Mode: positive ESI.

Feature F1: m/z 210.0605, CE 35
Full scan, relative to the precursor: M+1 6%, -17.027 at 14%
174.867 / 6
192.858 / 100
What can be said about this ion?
Ion formula C6H12NO7+; adduct and structure open. This scan alone may not settle the call. Much of the strong signal is not assigned to this ion. tR 943 s.

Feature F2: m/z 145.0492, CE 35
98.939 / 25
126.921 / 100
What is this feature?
Ion formula probably C6H9O4+. This scan alone may not settle the call. Much of the strong signal is not assigned to this ion. tR 946 s.

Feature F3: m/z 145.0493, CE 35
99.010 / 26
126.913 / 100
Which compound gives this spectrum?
Ion formula probably C6H9O4+. Much of the strong signal is not assigned to this ion. The spectrum may be mixed. tR 948 s.

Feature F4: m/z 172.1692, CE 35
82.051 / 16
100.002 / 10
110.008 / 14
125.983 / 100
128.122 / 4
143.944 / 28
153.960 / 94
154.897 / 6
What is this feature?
Ion formula probably C10H22NO+. Much of the strong signal is not assigned to this ion. tR 954 s.

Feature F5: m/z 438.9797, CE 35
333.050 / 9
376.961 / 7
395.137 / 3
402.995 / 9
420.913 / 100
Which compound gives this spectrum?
Likely inorganic or metal-containing ion. This scan alone may not settle the call. tR 956 s.

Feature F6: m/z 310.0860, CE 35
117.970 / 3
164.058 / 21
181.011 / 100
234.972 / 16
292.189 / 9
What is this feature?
Ion formula probably C13H16N3O4S+. tR 958 s.
Peak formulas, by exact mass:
164.058 C8H8N2O2+•

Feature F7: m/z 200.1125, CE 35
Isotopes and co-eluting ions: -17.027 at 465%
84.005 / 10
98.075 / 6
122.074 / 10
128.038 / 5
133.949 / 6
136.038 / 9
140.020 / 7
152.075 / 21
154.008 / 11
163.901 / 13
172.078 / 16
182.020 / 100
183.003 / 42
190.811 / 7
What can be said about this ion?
Ion formula probably C6H18NO6+. Another ion of the same compound would help confirm this. Much of the strong signal is not assigned to this ion. tR 960 s.

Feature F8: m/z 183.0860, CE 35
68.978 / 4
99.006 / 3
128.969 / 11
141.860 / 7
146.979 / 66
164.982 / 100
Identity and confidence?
Likely inorganic or metal-containing ion. The spectrum may be mixed. tR 962 s.

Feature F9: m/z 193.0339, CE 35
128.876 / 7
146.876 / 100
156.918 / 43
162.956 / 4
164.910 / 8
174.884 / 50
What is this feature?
Likely inorganic or metal-containing ion. The spectrum may be mixed. tR 966 s.

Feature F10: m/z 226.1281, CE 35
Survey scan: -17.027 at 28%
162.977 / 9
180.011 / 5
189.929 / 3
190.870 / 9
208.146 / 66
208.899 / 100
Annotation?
Ion formula probably C8H20NO6+. This scan alone may not settle the call. Much of the strong signal is not assigned to this ion. tR 966 s.

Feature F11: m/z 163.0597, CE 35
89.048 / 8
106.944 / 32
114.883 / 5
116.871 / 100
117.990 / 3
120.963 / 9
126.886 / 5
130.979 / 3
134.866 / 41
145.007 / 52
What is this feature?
Ion formula probably C6H11O5+. This scan alone may not settle the call. Much of the strong signal is not assigned to this ion. The spectrum may be mixed. tR 967 s.

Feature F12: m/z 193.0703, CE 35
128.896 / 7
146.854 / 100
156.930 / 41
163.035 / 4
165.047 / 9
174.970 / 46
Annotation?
Ion formula probably C7H13O6+. This scan alone may not settle the call. Much of the strong signal is not assigned to this ion. The spectrum may be mixed. tR 970 s.

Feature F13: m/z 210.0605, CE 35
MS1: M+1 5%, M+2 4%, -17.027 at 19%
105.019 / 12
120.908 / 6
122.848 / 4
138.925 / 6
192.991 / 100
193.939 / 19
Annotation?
Ion formula C6H12NO7+; adduct and structure open. This scan alone may not settle the call. Much of the strong signal is not assigned to this ion. tR 971 s.

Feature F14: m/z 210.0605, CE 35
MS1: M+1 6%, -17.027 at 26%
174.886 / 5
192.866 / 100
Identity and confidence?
Ion formula C6H12NO7+; adduct and structure open. This scan alone may not settle the call. Much of the strong signal is not assigned to this ion. tR 974 s.

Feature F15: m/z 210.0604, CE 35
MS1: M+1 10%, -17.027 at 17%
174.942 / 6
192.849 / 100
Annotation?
Ion formula C6H12NO7+; adduct and structure open. This scan alone may not settle the call. Much of the strong signal is not assigned to this ion. tR 976 s.

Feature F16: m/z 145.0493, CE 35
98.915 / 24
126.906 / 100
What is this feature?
Ion formula C6H9O4+; adduct and structure open. This scan alone may not settle the call. Much of the strong signal is not assigned to this ion. tR 978 s.

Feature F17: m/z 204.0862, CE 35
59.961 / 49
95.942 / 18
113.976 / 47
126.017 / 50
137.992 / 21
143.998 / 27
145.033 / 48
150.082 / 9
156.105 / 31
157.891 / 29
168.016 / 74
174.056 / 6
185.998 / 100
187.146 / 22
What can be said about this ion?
Ion formula C8H14NO5+; adduct and structure open. This scan alone may not settle the call. Much of the strong signal is not assigned to this ion. tR 978 s.

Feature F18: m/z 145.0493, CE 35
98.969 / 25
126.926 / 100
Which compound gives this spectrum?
Ion formula C6H9O4+; adduct and structure open. This scan alone may not settle the call. Much of the strong signal is not assigned to this ion. tR 980 s.

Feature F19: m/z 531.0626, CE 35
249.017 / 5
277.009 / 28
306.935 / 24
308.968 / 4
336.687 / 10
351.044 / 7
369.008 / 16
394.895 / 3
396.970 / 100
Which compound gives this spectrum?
Likely inorganic or metal-containing ion. tR 990 s.

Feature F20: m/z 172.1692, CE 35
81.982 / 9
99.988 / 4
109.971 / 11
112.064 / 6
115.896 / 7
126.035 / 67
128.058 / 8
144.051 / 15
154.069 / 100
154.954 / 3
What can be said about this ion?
Ion formula probably C10H22NO+. Much of the strong signal is not assigned to this ion. The spectrum may be mixed. tR 990 s.

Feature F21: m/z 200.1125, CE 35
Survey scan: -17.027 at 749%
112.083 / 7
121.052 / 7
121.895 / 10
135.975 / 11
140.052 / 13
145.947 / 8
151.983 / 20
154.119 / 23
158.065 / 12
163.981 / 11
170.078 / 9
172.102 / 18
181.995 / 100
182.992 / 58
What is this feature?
Ion formula probably C6H18NO6+. Another ion of the same compound would help confirm this. Much of the strong signal is not assigned to this ion. tR 991 s.

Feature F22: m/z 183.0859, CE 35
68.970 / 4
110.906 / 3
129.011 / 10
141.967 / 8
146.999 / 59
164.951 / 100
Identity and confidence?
Ion formula probably C6H15O6+. Much of the strong signal is not assigned to this ion. The spectrum may be mixed. tR 993 s.

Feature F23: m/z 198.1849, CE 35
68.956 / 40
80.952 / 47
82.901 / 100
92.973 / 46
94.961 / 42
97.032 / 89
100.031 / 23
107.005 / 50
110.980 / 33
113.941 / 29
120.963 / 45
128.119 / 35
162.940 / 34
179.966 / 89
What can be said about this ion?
Ion formula probably C12H24NO+. Much of the strong signal is not assigned to this ion. The spectrum may be mixed. tR 998 s.

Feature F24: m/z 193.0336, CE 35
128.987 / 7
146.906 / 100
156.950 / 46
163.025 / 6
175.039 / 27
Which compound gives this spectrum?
Likely inorganic or metal-containing ion. The spectrum may be mixed. tR 1004 s.

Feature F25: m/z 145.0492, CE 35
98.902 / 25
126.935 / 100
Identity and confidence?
Ion formula C6H9O4+; adduct and structure open. This scan alone may not settle the call. Much of the strong signal is not assigned to this ion. tR 1012 s.

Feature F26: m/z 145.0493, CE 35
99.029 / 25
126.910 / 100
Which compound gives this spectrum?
Ion formula C6H9O4+; adduct and structure open. This scan alone may not settle the call. Much of the strong signal is not assigned to this ion. tR 1013 s.

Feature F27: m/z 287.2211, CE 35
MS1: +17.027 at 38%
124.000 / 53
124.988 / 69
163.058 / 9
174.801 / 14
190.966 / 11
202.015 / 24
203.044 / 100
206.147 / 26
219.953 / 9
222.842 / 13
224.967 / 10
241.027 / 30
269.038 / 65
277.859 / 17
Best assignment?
Ion formula probably C16H31O4+. Much of the strong signal is not assigned to this ion. tR 1020 s.

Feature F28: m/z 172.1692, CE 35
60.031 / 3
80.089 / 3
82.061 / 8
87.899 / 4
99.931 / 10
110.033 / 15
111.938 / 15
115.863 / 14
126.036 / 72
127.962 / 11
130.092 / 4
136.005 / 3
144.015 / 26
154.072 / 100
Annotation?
Ion formula probably C10H22NO+. Much of the strong signal is not assigned to this ion. The spectrum may be mixed. tR 1022 s.

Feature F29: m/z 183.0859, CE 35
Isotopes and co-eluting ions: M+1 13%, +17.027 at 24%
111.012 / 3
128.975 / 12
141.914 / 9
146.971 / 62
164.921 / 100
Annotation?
Ion formula probably C6H15O6+. This scan alone may not settle the call. Much of the strong signal is not assigned to this ion. tR 1026 s.

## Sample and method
Listed for the study as a whole: Petroselinum crispum, blank sample
Instrument: LTQ-FT (Thermo Fisher Scientific)
This injection: tissue: shoot; organism: Petroselinum crispum; cultivar: Paramount
Data set: LC-MS analysis of parsley
